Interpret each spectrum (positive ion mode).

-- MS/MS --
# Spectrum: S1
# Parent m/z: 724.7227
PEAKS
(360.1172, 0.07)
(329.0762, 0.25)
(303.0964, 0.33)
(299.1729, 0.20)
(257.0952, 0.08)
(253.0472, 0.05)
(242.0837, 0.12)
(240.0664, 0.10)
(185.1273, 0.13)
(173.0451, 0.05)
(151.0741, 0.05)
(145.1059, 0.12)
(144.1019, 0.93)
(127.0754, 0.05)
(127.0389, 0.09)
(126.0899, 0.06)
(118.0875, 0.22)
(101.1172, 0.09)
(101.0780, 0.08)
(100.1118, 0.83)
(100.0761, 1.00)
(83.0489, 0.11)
Low-mass fragments fit 100.1118 C6H14N+, 100.0761 C5H10NO+. No formula scored well. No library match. Retention 150 s.

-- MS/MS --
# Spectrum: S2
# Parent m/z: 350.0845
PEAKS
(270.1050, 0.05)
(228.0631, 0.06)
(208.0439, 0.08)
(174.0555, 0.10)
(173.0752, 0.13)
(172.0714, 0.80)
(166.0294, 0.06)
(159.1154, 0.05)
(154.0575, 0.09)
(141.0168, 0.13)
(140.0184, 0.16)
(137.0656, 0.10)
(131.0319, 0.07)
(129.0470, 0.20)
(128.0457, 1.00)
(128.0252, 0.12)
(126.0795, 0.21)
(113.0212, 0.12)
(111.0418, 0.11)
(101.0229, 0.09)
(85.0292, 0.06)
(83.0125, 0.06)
Best ion formula, uncertain: C14H17NNaO8+. A better scan would help confirm this. Retention 32 s.

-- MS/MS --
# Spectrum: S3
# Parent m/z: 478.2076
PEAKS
(478.2086, 0.58) [C24H32NO9+ precursor]
(303.1754, 0.17)
(302.1746, 1.00) [C18H24NO3+]
(300.1613, 0.03)
(284.1649, 0.04)
(245.1151, 0.11)
(243.1003, 0.02)
(227.1037, 0.03)
(217.0246, 0.04)
(213.0828, 0.02)
(201.0931, 0.03)
(199.0768, 0.05)
(195.0800, 0.05) [C14H11O+]
[M+H]+ of C24H31NO9; a weak lead is COc1ccc2c3c1OC1C(OC4OC(C(=O)O)C(O)C(O)C4O)CCC4C(C2)N(C)CCC341 or something close to it. Retention 57 s.
Candidates for C24H31NO9 [M+H]+, with the chance of each: COc1ccc2c3c1OC1C(OC4OC(C(=O)O)C(O)C(O)C4O)CCC4C(C2)N(C)CCC341, p=67%; not listed, p=33%

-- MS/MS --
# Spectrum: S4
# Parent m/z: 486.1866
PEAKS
(486.1869, 0.38) [C24H28N3O8+ precursor]
(404.1345, 0.05) [C20H22NO8+ loss of C4H6N2]
(362.1230, 0.05) [C18H20NO7+]
(312.1641, 0.02)
(311.1581, 0.22)
(310.1544, 1.00) [C18H20N3O2+]
(309.1483, 0.03)
(229.1064, 0.02)
(228.1028, 0.19) [C14H14NO2+]
(201.1090, 0.02)
(200.1074, 0.22) [C13H14NO+]
(187.0959, 0.04)
(186.0912, 0.25) [C12H12NO+]
[M+H]+ of C24H27N3O8; a weak lead is Cc1nccn1CC1CCc2c(c3cccc(OC4OC(C(=O)O)C(O)C(O)C4O)c3n2C)C1=O or something close to it. Likely class: Indoles and derivatives. Retention 140 s.
Candidates for C24H27N3O8 [M+H]+, with the chance of each: Cc1nccn1CC1CCc2c(c3cccc(OC4OC(C(=O)O)C(O)C(O)C4O)c3n2C)C1=O, p=61%; not listed, p=39%

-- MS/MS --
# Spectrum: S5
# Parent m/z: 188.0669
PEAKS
(144.0437, 0.07)
(127.0351, 0.09)
(126.0300, 1.00) [C4H4N3O2+ loss of C2H6O2]
(123.0538, 0.21)
(123.0147, 0.08)
(111.0563, 0.10) [C5H7N2O+ loss of CH3NO3]
(96.0614, 0.04)
(95.0585, 0.15)
Likely Hydroxymetronidazole, O=[N+]([O-])c1cnc(CO)n1CCO (C6H9N3O4, [M+H]+). Likely class: Azoles. A better scan would help confirm this. Retention 31 s.
Candidates for C6H9N3O4 [M+H]+, with the chance of each: Hydroxymetronidazole, O=[N+]([O-])c1cnc(CO)n1CCO, p=76%; not listed, p=24%

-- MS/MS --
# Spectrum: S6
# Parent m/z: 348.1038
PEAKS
(182.0304, 0.08) [C4H8NO7+]
(174.0538, 0.09)
(173.0775, 0.13)
(172.0720, 0.98) [C6H10N3O3+]
(155.0604, 0.06) [C10H7N2+]
(154.0584, 0.05)
(141.0193, 0.12) [C6H5O4+]
(140.0157, 0.10)
(131.0323, 0.08)
(129.0467, 0.06)
(128.0464, 1.00) [C4H6N3O2+]
(126.0789, 0.21)
(120.0822, 0.06)
(117.0183, 0.04)
(115.0387, 0.04)
(113.0247, 0.16)
(109.0408, 0.05)
(98.0526, 0.05)
(95.0124, 0.06) [C5H3O2+]
(94.0851, 0.04)
Likely Cc1ncc([N+](=O)[O-])n1CCOC1OC(C(=O)O)C(O)C(O)C1O or a close isomer (C12H17N3O9, [M+H]+). Likely class: Organooxygen compounds. Retention 33 s.
Candidates for C12H17N3O9 [M+H]+, with the chance of each: Cc1ncc([N+](=O)[O-])n1CCOC1OC(C(=O)O)C(O)C(O)C1O, p=75%; not listed, p=25%

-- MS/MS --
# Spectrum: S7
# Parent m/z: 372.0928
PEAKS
(322.1968, 0.03)
(315.9529, 0.05)
(274.1404, 0.06)
(198.0617, 0.26) [C5H12NO7+]
(197.0625, 0.04)
(196.0858, 0.06)
(196.0541, 0.12)
(188.0723, 0.04)
(157.0522, 0.05)
(156.0471, 0.36)
(151.0576, 0.05)
(127.9922, 0.03)
(122.0279, 0.04)
(121.0285, 1.00) [C7H5O2+]
(109.0540, 0.05)
(108.0457, 0.05)
(93.0398, 0.04)
Likely formula C15H17NO10 ([M+H]+, ion C15H18NO10+). A better scan would help confirm this. Retention 58 s.
Candidates for C15H17NO10 [M+H]+, with the chance of each: O=C(O)CNC(=O)c1ccccc1OC1OC(C(=O)O)C(O)C(O)C1O, p=17%; O=C(O)CNC(=O)c1ccc(OC2OC(C(=O)O)C(O)C(O)C2O)cc1 (in silico), p=12%; salicyluric beta-glucuronide, O=C(CNC(=O)c1ccccc1O)OC1OC(C(=O)O)C(O)C(O)C1O, p=10%; O=C(O)CNC(=O)c1cccc(OC2OC(C(=O)O)C(O)C(O)C2O)c1, p=3%; not listed, p=58%

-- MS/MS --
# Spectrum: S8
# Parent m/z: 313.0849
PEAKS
(210.0391, 0.02)
(209.0443, 0.05)
(208.0420, 0.56) [C10H10NO2S+]
(194.0271, 0.05) [C9H8NO2S+]
(190.0290, 0.04)
(183.0302, 0.03)
(182.0256, 0.12)
(180.0459, 0.02)
(168.0312, 0.04)
(167.0341, 0.08)
(166.0324, 0.79) [C8H8NOS+]
(162.0226, 0.03)
(150.0037, 0.02)
(149.0038, 0.10)
(142.0305, 0.03)
(141.0194, 0.07)
(140.0164, 1.00) [C6H6NOS+]
(138.0381, 0.04)
(109.0541, 0.02)
Likely Acetaminophen mercapturate, CC(=O)Nc1ccc(O)c(SCC(NC(C)=O)C(=O)O)c1 (C13H16N2O5S, [M+H]+). Likely class: Carboxylic acids and derivatives. Retention 88 s.
Candidates for C13H16N2O5S [M+H]+, with the chance of each: Acetaminophen mercapturate, CC(=O)Nc1ccc(O)c(SCC(NC(C)=O)C(=O)O)c1, p=79%; not listed, p=21%

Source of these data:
Source: Homo sapiens
Mass spectrometer: maXis
This injection: material: plasma
Study: S aureus infection biomarkers
Keywords: GNPS, Metabolomics, plasma, human
